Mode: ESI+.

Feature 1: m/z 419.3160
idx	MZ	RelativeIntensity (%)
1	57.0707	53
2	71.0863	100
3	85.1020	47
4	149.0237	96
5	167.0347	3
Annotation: Fragments with one fitting formula: 149.0237 C8H5O3+, 85.1020 C6H13+, 71.0863 C5H11+. tR 16.1 min.

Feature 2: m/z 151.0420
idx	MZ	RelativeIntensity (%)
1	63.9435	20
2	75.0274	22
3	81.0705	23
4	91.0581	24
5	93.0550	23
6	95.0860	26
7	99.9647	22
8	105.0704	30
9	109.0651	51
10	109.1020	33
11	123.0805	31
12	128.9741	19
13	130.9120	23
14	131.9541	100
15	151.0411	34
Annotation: Fragments with one fitting formula: 93.0550 C3H9O3+. tR 16.1 min.

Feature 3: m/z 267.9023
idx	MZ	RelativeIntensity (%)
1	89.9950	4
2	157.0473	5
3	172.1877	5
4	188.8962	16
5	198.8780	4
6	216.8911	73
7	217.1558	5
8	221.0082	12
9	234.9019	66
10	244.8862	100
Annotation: Likely inorganic or metal-containing ion. Confidence 0.80. tR 15.9 min.

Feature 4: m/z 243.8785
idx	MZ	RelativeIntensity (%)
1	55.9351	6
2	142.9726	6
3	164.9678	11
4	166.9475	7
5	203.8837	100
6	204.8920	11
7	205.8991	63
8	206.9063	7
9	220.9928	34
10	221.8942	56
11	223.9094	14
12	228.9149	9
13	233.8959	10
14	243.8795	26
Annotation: Likely inorganic or metal-containing ion. Confidence 0.80. tR 15.9 min.

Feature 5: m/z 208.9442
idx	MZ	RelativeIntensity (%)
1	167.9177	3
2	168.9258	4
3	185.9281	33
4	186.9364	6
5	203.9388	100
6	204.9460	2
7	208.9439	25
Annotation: Likely inorganic or metal-containing ion. Confidence 0.80. tR 15.9 min.

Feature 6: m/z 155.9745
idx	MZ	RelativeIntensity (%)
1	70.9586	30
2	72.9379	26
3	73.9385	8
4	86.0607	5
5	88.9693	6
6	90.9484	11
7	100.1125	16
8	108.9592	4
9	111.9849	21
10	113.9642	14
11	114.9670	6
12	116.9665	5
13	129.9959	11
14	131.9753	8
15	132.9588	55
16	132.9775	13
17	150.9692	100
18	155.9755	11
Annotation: Likely inorganic or metal-containing ion. Confidence 0.80. tR 16.0 min.

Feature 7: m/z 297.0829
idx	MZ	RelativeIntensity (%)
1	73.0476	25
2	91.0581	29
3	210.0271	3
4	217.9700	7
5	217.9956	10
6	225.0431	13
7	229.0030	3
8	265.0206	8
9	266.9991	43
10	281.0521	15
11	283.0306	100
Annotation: Likely iron adduct ion: FeC10H25O4S+. Confidence 0.68. tR 16.1 min.

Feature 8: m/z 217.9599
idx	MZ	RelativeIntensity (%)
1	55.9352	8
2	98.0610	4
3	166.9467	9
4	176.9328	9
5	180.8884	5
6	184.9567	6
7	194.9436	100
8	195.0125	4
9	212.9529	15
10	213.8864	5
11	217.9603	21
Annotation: Likely inorganic or metal-containing ion. Confidence 0.80. tR 15.9 min.

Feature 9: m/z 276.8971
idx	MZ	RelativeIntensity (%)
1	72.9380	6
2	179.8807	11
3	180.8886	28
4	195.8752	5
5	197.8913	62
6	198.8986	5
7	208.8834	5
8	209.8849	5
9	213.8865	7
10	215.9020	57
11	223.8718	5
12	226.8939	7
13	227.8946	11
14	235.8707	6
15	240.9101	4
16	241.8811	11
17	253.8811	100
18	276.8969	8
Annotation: Likely inorganic or metal-containing ion. Confidence 0.80. tR 15.9 min.

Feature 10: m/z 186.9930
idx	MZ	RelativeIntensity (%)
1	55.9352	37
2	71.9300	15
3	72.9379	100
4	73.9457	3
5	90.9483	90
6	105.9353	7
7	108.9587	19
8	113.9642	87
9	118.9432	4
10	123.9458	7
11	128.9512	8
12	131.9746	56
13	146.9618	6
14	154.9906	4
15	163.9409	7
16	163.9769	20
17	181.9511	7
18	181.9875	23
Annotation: Likely inorganic or metal-containing ion. Confidence 0.80. tR 15.8 min.

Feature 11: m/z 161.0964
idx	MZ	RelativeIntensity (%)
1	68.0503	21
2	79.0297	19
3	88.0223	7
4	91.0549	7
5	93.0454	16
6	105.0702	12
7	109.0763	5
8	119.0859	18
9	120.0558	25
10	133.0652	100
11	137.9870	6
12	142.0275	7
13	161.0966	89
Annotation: The ion is C11H13O+. A better scan would help confirm this. Confidence 0.98. tR 16.0 min.
Structure candidates for C11H14O2 [M+H-H2O]+, most likely first: 0.06 3-(4-ethylphenyl)propanoic Acid, CCc1ccc(CCC(=O)O)cc1; 0.05 Ethyl 3-phenylpropionate, CCOC(=O)CCc1ccccc1; 0.89 none of these
Fragment ions: m/z 91.0549 C7H7+ loss of C4H6O; m/z 105.0702 C8H9+ loss of C3H4O; m/z 119.0859 C9H11+ loss of C2H2O; m/z 133.0652 C9H9O+ loss of C2H4; m/z 161.0966 C11H13O+ (precursor)

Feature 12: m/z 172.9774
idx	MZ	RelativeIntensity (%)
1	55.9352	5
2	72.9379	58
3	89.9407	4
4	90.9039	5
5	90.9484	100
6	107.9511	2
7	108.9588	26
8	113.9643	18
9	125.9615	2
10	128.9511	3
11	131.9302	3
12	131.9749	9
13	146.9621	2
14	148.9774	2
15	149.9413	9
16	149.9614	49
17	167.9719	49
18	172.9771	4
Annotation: Likely inorganic or metal-containing ion. Confidence 0.80. tR 15.9 min.

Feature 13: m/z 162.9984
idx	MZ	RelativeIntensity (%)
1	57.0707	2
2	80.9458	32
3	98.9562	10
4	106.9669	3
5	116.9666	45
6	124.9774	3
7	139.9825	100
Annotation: Likely inorganic or metal-containing ion. Confidence 0.80. tR 15.9 min.

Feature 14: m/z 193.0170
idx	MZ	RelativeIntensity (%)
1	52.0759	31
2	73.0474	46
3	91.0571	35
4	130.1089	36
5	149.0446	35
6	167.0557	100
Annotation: Likely siloxane background ion. Confidence 0.95. tR 16.2 min.

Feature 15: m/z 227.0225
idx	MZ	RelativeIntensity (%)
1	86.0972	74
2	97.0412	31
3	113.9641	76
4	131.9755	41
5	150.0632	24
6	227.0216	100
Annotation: Likely inorganic or metal-containing ion. A better scan would help confirm this. Confidence 0.78. tR 16.0 min.

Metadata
Acquired on: Q Exactive HF
Run type: standard
Study: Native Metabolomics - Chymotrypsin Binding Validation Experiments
Keywords: Native Metabolomics, Protease Binder, Protein-Metabolite Interaction
